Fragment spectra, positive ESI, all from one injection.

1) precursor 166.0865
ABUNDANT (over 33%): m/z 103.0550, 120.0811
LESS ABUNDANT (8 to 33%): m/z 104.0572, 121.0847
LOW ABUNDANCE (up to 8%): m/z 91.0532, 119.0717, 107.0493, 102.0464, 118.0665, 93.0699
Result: Mass differences fit CH2O2 to 120.0811. Fragment formulas: 120.0811 C8H10N+, 107.0493 C7H7O+, 103.0550 C8H7+, 91.0532 C7H7+. Tentatively Phenylalanine, NC(Cc1ccccc1)C(=O)O (C9H11NO2, [M+H]+). Confidence 0.67. Retention 0.8 min.
Possible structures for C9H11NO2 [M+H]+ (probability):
  Phenylalanine, NC(Cc1ccccc1)C(=O)O (67%)
  other (33%)

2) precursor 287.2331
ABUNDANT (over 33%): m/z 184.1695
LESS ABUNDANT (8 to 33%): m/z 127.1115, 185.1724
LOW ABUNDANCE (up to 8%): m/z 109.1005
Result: Likely carboxymethyl-dimethyl-[3-(octanoylamino)propyl]azanium, CCCCCCCC(=O)NCCC[N+](C)(C)CC(=O)[O-] (C15H30N2O3, [M+H]+). Confidence 0.82. Retention 4.4 min.
Possible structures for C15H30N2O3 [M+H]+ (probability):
  carboxymethyl-dimethyl-[3-(octanoylamino)propyl]azanium, CCCCCCCC(=O)NCCC[N+](C)(C)CC(=O)[O-] (82%)
  other (18%)

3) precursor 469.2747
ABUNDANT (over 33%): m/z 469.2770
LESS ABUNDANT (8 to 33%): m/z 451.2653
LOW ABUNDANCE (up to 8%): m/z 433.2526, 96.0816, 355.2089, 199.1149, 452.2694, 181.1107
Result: Mass differences fit H2O to 451.2653, 2 H2O to 433.2526. Tentatively O=C(O)CCCCCNc1nc(NCCCCCC(=O)O)nc(NCCCCCC(=O)O)n1 (C21H36N6O6, [M+H]+). Confidence 0.68. Retention 4.6 min.
Possible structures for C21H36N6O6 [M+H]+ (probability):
  O=C(O)CCCCCNc1nc(NCCCCCC(=O)O)nc(NCCCCCC(=O)O)n1 (68%)
  other (32%)

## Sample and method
Study organism: Homo sapiens
MS platform: maXis
Material: child mattress dust
Health: no asthma
Study: Mattress Dust
Repository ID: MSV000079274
